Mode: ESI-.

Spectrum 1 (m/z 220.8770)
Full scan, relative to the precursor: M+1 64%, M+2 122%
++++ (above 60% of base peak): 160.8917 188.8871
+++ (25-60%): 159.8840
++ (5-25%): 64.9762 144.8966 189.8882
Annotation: Reads as inorganic or metal-containing ion. Retention time: 8.4 min. Energy setting: 21.5.

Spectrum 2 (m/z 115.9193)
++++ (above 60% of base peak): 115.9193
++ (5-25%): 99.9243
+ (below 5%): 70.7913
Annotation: Reads as inorganic or metal-containing ion. This scan alone may not settle the call. Retention time: 8.5 min. Energy setting: 21.5.

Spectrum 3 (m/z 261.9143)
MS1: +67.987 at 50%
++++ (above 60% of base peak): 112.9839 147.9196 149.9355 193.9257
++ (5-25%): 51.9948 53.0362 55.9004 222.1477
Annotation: Reads as inorganic or metal-containing ion. Retention time: 8.5 min. Energy setting: 21.5.

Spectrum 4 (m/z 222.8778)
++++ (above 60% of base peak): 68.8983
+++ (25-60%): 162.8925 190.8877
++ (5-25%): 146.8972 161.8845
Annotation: Reads as inorganic or metal-containing ion. Retention time: 8.5 min. Energy setting: 21.5.

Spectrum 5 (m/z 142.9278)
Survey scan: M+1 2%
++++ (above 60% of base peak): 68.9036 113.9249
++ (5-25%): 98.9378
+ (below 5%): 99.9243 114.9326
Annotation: Reads as inorganic or metal-containing ion. Retention time: 8.4 min. Energy setting: 21.5.

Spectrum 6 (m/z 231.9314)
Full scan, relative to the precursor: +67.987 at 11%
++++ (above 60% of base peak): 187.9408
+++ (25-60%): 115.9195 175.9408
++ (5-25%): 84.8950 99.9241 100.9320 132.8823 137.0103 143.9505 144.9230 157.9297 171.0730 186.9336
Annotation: Reads as inorganic or metal-containing ion. Retention time: 8.5 min. Energy setting: 21.5.

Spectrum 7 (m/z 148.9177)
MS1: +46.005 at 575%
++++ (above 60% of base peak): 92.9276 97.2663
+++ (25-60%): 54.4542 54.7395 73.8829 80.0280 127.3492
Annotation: Reads as inorganic or metal-containing ion. This scan alone may not settle the call. Retention time: 8.4 min. Energy setting: 21.5.

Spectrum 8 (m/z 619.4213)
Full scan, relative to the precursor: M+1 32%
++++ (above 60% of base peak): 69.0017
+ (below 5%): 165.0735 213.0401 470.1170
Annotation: Best ion formula, uncertain: C36H59O8-. This scan alone may not settle the call. Some main peaks are unassigned, so the spectrum may be mixed. Retention time: 8.4 min. Energy setting: 21.5.

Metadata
Species: Solanum lycopersicum
Mass spectrometer: Thermo Q Exactive Plus Orbitrap
Preparation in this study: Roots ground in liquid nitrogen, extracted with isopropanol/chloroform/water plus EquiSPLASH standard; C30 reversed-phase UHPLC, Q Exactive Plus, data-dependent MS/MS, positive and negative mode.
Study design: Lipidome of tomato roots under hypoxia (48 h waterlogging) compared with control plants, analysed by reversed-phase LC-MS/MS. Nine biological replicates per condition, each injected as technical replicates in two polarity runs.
Method: C30 reversed phase, negative mode
Treatment: control (no waterlogging)
Extract: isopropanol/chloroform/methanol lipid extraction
Strain: Moneymaker
Material: roots
Dataset: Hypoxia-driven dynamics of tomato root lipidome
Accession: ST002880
